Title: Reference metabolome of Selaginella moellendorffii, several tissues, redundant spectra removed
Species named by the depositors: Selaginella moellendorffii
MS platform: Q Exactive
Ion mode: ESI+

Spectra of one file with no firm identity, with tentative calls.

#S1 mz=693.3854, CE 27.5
521.2749 74 C28H41O9+
445.3323 30 C28H45O4+
427.3209 53 C28H43O3+
409.3104 30 C28H41O2+
317.1130 27
273.2213 20 C19H29O+
255.2108 100 C19H27+
231.0504 13 C9H11O7+
215.1797 22 C16H23+
173.1328 18 C13H17+
161.1327 59 C12H17+
159.1170 24 C12H15+
159.0289 15 C6H7O5+
147.1170 31 C11H15+
145.1013 27 C11H13+
145.0499 14 C6H9O4+
133.1015 18 C10H13+
127.0393 47 C6H7O3+
109.1016 14 C8H13+
109.0289 29 C6H5O2+
107.0860 20 C8H11+
105.0706 16 C8H9+
105.0188 21 C3H5O4+
95.0861 18 C7H11+
87.0083 15 C3H3O3+
85.0291 47 C4H5O2+
81.0706 15 C6H9+
69.0345 14 C4H5O+
Assignment: C37H57O12+; most likely C37H56O12 as [M+H]+. No structure assigned.

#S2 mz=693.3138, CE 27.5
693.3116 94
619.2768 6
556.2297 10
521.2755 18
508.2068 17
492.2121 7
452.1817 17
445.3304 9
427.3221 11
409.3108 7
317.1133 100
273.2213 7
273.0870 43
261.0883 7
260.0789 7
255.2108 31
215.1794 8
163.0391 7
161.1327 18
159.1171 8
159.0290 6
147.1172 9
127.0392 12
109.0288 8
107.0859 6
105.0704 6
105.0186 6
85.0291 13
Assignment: By mass alone: 161.1327 C12H17+, 159.1171 C12H15+, 159.0290 C6H7O5+, 147.1172 C11H15+, 127.0392 C6H7O3+, 109.0288 C6H5O2+, 107.0859 C8H11+, 105.0704 C8H9+, 105.0186 C3H5O4+, 85.0291 C4H5O2+. Candidate ion formulas, none certain: C36H45N4O10+ (100% of fragment height). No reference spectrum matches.

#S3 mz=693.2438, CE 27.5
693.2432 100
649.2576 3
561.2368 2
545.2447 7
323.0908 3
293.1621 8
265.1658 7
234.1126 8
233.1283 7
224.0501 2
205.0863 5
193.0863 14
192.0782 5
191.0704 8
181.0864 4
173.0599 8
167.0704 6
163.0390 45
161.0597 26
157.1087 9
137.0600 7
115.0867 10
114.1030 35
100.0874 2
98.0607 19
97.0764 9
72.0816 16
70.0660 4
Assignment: By mass alone: 157.1087 C6H13N4O+, 137.0600 C8H9O2+, 115.0867 C5H11N2O+, 114.1030 C5H12N3+, 98.0607 C5H8NO+, 97.0764 C5H9N2+. No formula scored well. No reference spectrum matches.

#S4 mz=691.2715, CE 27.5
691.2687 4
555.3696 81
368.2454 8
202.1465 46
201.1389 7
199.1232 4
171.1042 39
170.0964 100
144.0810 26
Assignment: By mass alone: 170.0964 C12H12N+, 144.0810 C10H10N+. No formula scored well. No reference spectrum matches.

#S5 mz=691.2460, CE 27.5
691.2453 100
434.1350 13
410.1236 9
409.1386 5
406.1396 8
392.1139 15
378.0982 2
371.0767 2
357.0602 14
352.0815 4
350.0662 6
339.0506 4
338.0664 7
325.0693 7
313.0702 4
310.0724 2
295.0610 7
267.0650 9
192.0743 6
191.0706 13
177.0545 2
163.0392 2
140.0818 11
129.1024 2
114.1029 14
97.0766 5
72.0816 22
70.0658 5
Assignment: By mass alone: 140.0818 C6H10N3O+, 129.1024 C6H13N2O+, 114.1029 C5H12N3+, 97.0766 C5H9N2+, 70.0658 C4H8N+. No formula scored well. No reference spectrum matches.

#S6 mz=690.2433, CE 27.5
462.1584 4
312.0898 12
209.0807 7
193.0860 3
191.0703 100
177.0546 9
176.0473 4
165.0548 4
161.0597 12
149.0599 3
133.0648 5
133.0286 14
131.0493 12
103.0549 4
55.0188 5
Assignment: Candidate ion formulas, none certain: C24H45NNaO20+ (93% of fragment height). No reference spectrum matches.

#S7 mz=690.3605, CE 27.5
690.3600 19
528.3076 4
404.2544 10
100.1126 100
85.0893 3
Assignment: By mass alone: 100.1126 C6H14N+. Candidate ion formulas, none certain: C35H52N3O11+ (93% of fragment height). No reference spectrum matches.

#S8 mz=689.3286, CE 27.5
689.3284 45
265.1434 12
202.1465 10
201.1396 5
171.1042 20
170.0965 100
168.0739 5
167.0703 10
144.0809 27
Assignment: By mass alone: 170.0965 C12H12N+, 144.0809 C10H10N+. Candidate ion formulas, none certain: C35H49N2O12+ (95% of fragment height). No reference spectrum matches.
